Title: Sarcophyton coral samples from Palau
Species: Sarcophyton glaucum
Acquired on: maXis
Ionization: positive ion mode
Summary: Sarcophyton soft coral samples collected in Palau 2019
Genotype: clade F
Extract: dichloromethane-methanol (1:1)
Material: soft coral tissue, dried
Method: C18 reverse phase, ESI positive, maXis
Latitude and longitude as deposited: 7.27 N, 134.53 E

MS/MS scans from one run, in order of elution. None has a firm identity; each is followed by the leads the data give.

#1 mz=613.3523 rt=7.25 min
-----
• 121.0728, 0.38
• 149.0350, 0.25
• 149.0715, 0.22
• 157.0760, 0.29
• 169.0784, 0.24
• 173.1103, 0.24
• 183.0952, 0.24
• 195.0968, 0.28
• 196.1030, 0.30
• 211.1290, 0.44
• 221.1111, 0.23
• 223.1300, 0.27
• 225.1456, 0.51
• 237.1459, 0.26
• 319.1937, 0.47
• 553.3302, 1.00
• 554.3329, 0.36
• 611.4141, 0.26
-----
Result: Losses from the precursor: C2H4O2 to 553.3302. By mass alone: 157.0760 C10H9N2+.

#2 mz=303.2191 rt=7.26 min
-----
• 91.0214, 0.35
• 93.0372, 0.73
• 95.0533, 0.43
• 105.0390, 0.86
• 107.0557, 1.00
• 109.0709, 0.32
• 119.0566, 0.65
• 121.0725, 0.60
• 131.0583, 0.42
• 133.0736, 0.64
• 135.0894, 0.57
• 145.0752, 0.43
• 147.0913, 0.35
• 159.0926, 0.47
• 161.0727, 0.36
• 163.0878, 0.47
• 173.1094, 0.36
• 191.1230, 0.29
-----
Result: By mass alone: 147.0913 C9H11N2+.

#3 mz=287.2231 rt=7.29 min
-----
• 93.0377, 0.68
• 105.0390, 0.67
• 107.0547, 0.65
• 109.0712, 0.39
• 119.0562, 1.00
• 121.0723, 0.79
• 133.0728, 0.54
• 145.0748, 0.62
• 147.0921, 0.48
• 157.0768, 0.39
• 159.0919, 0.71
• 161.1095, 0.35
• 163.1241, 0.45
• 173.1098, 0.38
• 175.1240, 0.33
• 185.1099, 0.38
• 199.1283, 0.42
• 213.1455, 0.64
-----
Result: By mass alone: 159.0919 C10H11N2+, 147.0921 C9H11N2+.

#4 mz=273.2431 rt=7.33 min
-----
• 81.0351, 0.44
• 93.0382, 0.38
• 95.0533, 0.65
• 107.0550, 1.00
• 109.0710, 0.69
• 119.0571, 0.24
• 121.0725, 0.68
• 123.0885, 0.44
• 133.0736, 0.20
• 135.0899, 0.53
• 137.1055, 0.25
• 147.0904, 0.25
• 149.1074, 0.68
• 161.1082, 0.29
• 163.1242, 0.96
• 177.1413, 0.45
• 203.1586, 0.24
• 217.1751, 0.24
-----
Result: No confident match or formula.

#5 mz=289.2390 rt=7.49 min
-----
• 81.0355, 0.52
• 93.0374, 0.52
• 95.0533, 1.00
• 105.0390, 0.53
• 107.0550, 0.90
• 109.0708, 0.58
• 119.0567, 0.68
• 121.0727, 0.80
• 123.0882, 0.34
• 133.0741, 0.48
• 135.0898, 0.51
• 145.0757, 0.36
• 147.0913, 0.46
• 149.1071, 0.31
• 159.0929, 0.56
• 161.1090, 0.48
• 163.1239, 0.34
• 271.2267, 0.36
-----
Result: By mass alone: 149.1071 C9H13N2+, 147.0913 C9H11N2+, 145.0757 C9H9N2+.

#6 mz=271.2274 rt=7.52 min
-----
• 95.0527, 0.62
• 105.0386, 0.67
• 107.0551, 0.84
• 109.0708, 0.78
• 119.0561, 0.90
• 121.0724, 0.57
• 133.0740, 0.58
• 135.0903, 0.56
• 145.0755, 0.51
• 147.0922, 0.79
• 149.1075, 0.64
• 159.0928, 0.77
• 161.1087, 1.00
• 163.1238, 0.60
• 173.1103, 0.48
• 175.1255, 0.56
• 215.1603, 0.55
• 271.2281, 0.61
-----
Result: No annotation.

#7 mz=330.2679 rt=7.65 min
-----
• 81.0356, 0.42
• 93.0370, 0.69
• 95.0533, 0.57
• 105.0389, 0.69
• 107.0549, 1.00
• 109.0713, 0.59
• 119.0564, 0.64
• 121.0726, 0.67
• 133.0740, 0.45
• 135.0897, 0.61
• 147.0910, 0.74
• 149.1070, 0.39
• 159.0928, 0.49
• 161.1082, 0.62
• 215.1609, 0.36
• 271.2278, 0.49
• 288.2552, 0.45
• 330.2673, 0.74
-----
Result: No annotation.

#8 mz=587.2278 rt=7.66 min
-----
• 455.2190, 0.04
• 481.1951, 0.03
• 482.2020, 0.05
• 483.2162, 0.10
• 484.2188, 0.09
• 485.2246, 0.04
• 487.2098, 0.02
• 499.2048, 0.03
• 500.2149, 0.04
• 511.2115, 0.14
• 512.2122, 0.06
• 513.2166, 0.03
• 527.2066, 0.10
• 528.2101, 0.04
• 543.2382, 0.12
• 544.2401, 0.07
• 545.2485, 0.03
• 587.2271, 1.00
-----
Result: Losses from the precursor: CO2 to 543.2382, C2H4O2 to 527.2066. Tentative formulas, best first: C26H39N2O11S+ (83% of fragment height).

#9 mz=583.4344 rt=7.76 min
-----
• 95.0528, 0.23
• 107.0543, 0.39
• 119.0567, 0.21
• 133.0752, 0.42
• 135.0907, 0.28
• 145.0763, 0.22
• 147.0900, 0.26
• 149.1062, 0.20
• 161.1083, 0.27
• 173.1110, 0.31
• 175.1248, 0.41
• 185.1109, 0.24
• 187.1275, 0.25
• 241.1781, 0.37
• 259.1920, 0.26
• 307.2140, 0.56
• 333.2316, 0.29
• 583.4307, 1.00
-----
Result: By mass alone: 145.0763 C9H9N2+.

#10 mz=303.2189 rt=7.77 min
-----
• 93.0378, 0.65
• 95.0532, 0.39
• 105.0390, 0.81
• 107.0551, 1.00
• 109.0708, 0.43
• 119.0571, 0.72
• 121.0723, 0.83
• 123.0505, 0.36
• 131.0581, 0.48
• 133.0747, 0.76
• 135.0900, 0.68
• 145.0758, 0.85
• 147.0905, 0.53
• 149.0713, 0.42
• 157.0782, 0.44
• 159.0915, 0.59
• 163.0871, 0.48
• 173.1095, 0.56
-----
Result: By mass alone: 159.0915 C10H11N2+, 145.0758 C9H9N2+.

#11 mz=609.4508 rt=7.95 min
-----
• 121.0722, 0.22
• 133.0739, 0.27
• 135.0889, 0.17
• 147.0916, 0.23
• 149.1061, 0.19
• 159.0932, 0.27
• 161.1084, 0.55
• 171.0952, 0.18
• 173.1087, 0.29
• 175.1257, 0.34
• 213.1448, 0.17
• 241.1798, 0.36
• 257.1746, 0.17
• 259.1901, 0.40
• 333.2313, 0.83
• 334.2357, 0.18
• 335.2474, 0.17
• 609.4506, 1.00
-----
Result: By mass alone: 147.0916 C9H11N2+.

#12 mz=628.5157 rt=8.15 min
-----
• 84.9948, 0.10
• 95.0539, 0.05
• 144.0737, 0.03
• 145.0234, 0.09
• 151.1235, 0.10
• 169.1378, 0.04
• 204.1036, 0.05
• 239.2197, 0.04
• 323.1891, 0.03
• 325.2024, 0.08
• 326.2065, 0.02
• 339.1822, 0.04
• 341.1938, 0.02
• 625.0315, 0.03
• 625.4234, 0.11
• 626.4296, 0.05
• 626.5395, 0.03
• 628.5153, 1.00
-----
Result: By mass alone: 151.1235 C9H15N2+.

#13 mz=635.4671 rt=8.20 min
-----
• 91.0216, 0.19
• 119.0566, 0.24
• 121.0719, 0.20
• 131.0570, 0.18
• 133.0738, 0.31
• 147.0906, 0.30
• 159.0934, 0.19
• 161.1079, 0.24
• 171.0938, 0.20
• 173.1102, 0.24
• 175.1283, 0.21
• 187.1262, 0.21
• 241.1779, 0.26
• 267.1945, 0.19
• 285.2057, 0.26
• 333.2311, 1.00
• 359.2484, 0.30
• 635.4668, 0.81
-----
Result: By mass alone: 161.1079 C10H13N2+.

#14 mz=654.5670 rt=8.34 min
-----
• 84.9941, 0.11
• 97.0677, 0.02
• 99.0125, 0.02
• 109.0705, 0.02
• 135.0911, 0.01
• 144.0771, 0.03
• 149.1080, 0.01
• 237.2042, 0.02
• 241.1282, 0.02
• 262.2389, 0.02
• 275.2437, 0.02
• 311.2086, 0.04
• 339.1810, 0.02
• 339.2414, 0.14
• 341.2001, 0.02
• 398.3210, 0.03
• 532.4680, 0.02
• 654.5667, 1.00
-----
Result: By mass alone: 144.0771 C5H10N3O2+, 135.0911 C8H11N2+.

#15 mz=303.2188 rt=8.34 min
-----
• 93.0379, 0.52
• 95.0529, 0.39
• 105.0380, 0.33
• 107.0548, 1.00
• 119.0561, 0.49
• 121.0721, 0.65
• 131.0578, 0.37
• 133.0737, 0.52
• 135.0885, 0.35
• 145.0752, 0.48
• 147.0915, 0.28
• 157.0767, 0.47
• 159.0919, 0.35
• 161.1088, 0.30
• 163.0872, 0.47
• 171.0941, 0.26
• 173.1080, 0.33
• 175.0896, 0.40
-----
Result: By mass alone: 173.1080 C11H13N2+, 159.0919 C10H11N2+, 147.0915 C9H11N2+.

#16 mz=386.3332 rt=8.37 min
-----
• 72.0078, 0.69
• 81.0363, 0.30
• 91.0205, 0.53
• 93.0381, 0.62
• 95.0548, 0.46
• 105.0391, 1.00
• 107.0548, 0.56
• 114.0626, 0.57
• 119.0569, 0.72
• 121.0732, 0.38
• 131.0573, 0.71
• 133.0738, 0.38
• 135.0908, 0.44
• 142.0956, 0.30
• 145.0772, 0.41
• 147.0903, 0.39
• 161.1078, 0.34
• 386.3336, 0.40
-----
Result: By mass alone: 161.1078 C10H13N2+, 72.0078 C2H2NO2+.

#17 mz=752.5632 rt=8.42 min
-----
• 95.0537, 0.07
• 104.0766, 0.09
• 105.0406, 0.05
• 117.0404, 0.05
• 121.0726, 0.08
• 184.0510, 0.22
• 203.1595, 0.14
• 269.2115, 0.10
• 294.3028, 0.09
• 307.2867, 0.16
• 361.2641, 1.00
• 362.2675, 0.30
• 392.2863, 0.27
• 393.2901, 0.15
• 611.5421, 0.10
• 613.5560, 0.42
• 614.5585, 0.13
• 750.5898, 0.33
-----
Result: Tentatively the lipid PE O-38:5 (C43H78NO7P, [M+H]+). This scan alone may not settle the call.
Peak formulas, by exact mass: 184.0510 C12H8O2+• | 269.2115 C16H29O3+ | 611.5421 C41H71O3+ loss of C2H8NO4P | 613.5560 C41H73O3+ loss of C2H6NO4P

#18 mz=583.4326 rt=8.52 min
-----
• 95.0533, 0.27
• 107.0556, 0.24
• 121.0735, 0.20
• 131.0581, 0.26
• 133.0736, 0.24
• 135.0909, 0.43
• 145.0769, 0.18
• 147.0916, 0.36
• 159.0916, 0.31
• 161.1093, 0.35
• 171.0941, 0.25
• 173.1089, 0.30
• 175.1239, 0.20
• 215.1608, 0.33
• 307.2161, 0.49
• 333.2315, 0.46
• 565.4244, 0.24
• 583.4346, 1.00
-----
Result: By mass alone: 159.0916 C10H11N2+, 147.0916 C9H11N2+.

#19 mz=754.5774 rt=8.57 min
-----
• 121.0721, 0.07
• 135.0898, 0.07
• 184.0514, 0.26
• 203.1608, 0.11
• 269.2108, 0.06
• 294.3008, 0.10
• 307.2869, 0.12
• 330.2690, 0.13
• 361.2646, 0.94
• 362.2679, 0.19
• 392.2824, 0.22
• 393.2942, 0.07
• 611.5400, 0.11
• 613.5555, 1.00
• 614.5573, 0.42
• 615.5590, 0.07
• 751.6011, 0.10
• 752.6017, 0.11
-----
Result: Best ion formula, uncertain: C43H81NO7P+.
Peak formulas, by exact mass: 269.2108 C16H29O3+ | 611.5400 C41H71O3+ loss of C2H10NO4P | 613.5555 C41H73O3+ loss of C2H8NO4P

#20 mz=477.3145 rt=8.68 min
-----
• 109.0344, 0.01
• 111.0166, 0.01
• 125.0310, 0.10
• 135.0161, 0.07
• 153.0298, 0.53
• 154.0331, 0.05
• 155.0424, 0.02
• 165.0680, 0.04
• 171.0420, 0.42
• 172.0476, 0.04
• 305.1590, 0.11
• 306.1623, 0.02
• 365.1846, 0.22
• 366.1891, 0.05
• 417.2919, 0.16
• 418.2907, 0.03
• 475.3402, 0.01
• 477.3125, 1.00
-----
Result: Losses from the precursor: C2H4O2 to 417.2919. By mass alone: 153.0298 C6H5N2O3+.

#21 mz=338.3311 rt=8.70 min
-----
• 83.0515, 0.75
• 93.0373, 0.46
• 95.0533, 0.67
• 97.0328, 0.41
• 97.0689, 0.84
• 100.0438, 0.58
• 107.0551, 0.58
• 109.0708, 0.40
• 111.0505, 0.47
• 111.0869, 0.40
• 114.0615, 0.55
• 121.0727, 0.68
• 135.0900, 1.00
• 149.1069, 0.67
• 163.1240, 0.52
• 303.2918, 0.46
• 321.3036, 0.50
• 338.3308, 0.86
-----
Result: Losses from the precursor: NH3 to 321.3036.

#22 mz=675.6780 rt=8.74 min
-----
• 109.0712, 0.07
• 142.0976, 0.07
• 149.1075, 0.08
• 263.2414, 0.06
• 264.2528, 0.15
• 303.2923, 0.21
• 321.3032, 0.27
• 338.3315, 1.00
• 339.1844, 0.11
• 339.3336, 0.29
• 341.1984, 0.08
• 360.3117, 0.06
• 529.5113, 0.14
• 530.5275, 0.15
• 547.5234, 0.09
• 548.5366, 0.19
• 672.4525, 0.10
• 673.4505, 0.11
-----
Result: By mass alone: 149.1075 C9H13N2+, 142.0976 C6H12N3O+.

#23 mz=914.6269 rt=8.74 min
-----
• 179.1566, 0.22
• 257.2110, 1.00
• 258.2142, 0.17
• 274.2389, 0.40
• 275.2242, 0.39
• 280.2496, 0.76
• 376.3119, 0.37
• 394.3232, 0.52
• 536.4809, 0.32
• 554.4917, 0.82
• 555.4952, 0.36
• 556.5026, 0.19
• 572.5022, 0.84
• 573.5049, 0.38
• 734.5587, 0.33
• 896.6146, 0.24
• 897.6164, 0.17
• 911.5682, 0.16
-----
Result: Losses from the precursor: H2O to 896.6146.

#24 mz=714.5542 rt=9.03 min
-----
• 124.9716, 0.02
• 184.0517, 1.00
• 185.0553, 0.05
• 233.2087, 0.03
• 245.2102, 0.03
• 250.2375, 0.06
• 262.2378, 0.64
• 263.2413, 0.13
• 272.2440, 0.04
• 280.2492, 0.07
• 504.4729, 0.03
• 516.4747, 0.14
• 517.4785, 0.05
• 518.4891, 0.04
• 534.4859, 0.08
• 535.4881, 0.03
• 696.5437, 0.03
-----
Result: Likely the lipid HexCer 34:2;O3 (C40H75NO9, [M+H]+).
Peak formulas, by exact mass: 184.0517 C12H8O2+• | 262.2378 C14H32NO3+

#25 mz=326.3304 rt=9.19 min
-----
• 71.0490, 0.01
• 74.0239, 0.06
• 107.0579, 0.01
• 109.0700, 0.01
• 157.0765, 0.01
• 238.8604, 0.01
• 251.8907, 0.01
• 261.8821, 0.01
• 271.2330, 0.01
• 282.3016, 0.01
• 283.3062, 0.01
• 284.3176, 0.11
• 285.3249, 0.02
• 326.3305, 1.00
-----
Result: By mass alone: 74.0239 C2H4NO2+, 71.0490 C4H7O+.
